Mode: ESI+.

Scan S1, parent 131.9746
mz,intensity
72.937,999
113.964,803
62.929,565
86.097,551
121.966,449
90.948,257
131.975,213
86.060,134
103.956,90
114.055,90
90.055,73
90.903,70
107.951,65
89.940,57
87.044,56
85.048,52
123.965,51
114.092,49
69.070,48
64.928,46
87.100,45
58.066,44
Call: Likely iron adduct ion: FeC2H6NO2+. Retention 9.8 min.

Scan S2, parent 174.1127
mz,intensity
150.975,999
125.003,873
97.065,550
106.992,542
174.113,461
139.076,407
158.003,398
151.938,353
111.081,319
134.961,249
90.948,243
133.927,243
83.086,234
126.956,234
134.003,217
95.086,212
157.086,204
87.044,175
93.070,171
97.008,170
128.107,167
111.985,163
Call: C8H16NO3+; most likely C8H12O3 as [M+NH4]+. No structure assigned. Some main peaks are unassigned, so the spectrum may be mixed. Retention 9.9 min.

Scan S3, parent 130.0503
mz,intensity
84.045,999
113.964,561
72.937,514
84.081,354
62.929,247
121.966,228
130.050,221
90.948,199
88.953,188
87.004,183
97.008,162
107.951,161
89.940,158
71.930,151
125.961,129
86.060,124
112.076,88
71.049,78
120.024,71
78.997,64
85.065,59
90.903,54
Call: C5H8NO3+; most likely C5H7NO3 as [M+H]+. No structure assigned. Some main peaks are unassigned, so the spectrum may be mixed. Retention 9.9 min.

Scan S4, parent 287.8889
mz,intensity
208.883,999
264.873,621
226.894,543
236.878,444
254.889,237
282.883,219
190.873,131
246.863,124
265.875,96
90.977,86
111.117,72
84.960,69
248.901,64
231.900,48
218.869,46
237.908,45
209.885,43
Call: Likely inorganic or metal-containing ion. Retention 9.9 min.

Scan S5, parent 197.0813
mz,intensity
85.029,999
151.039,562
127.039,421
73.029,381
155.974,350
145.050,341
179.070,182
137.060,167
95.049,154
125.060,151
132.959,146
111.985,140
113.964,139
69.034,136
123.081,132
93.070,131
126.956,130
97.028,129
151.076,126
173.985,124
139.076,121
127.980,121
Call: Mass differences fit H2O to 179.070, C2H6O to 151.039, C2H4O2 to 137.060, C2H2O3 to 123.081. Tentative formulas, best first: C10H13O4+, score 0.88. Top candidate: [M+H]+ of C10H12O4. Assuming C10H13O4+: peaks explained: 179.070 C10H11O3+, 151.076 C9H11O2+, 151.039 C8H7O3+, 145.050 C6H9O4+, 139.076 C8H11O2+, 137.060 C8H9O2+, 127.039 C6H7O3+, 125.060 C7H9O2+, 123.081 C8H11O+, 97.028 C5H5O2+, 95.049 C6H7O+, 93.070 C7H9+, 85.029 C4H5O2+, 73.029 C3H5O2+, 69.034 C4H5O+. Retention 9.5 min.

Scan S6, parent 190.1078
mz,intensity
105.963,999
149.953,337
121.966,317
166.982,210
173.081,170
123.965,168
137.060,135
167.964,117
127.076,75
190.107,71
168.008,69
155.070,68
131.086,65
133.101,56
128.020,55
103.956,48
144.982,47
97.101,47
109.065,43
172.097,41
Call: Best ion formula, uncertain: C8H16NO4+. Some main peaks are unassigned, so the spectrum may be mixed. Retention 9.9 min.

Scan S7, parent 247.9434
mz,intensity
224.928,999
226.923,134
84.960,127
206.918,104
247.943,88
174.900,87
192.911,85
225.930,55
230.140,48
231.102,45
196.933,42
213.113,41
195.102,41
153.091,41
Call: Likely inorganic or metal-containing ion. Retention 9.8 min.

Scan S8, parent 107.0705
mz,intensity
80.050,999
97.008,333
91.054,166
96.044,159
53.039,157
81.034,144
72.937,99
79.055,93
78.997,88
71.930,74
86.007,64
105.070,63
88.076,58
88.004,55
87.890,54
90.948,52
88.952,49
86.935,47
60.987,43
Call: C4H11O3+; most likely C4H10O3 as [M+H]+. No structure assigned. Some main peaks are unassigned, so the spectrum may be mixed. Retention 9.2 min.

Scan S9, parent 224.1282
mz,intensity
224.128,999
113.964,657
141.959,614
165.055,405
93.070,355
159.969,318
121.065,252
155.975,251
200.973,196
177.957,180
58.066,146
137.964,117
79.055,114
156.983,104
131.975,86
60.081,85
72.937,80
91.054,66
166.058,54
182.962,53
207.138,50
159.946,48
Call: Best ion formula, uncertain: C12H18NO3+. Some main peaks are unassigned, so the spectrum may be mixed. Retention 9.3 min.

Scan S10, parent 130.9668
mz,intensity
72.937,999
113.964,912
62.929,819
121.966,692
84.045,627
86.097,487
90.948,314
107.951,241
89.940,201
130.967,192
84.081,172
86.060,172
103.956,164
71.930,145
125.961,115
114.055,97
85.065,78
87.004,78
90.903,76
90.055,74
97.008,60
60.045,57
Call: Likely iron adduct ion: FeC2H5NO2+. Retention 9.2 min.

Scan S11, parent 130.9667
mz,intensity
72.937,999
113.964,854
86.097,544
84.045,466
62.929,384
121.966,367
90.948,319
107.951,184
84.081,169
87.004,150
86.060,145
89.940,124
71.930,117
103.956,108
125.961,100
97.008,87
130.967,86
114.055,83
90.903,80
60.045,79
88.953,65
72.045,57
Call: Likely iron adduct ion: FeC2H5NO2+. Retention 9.8 min.

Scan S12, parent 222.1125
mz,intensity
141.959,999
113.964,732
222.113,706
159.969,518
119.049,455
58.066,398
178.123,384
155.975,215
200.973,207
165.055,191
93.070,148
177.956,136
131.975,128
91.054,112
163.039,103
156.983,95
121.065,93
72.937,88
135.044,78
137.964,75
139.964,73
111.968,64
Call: Best ion formula, uncertain: C12H16NO3+. Some main peaks are unassigned, so the spectrum may be mixed. Retention 9.7 min.

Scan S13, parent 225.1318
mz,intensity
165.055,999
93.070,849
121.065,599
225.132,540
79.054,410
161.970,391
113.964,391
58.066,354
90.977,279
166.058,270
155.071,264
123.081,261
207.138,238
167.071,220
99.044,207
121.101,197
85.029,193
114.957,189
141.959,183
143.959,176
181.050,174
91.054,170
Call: The ion is C12H18NO3+. The selected precursor is its M+1 isotope peak. Retention 9.3 min.

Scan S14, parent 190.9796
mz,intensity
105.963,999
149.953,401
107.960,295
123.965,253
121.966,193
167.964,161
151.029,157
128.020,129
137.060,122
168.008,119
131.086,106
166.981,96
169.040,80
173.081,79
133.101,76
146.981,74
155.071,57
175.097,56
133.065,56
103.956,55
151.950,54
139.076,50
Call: Not annotated. Retention 9.4 min.

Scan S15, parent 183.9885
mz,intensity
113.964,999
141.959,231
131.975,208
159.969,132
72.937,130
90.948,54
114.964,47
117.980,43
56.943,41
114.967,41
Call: Likely inorganic or metal-containing ion. Retention 9.7 min.

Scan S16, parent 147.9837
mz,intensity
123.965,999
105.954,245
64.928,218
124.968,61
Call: Likely inorganic or metal-containing ion. Retention 9.3 min.

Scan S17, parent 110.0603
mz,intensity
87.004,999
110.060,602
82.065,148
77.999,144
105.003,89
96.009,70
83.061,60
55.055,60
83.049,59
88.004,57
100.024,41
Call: C6H8NO+; most likely C6H7NO as [M+H]+. No structure assigned. Some main peaks are unassigned, so the spectrum may be mixed. Retention 9.9 min.

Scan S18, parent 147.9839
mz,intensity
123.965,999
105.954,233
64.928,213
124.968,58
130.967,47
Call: Likely inorganic or metal-containing ion. Retention 10.0 min.

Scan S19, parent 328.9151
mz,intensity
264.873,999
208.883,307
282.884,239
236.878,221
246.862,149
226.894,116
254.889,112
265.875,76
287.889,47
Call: Likely inorganic or metal-containing ion. Retention 10.0 min.

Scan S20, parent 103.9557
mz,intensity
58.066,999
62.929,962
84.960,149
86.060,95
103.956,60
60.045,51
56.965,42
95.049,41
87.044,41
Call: No annotation. Retention 9.8 min.

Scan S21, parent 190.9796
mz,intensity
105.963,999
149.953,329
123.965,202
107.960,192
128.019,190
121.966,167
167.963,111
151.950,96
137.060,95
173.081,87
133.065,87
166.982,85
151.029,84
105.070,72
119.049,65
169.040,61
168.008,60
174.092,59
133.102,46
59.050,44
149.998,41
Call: Unknown. Retention 9.9 min.

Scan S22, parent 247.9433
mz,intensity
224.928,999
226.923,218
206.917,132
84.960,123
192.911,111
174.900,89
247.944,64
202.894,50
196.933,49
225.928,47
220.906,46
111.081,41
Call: Likely inorganic or metal-containing ion. Retention 9.2 min.

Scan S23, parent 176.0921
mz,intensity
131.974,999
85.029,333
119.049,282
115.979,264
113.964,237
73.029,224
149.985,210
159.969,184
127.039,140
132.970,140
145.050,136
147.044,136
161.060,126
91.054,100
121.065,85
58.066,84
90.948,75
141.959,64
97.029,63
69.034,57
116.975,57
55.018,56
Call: Mass differences fit CH5N to 145.050, C3H9NO2 to 85.029. Fragments with one fitting formula: 145.050 C6H9O4+, 85.029 C4H5O2+, 73.029 C3H5O2+, 69.034 C4H5O+, 58.066 C3H8N+, 55.018 C3H3O+. Retention 9.5 min.

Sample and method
Instrument: Q Exactive
Study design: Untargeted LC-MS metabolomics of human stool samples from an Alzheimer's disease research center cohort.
Sample: run type: pooled QC
Data set: U19 Stanford ADRC Samples
Tags: metabolomics, stool samples
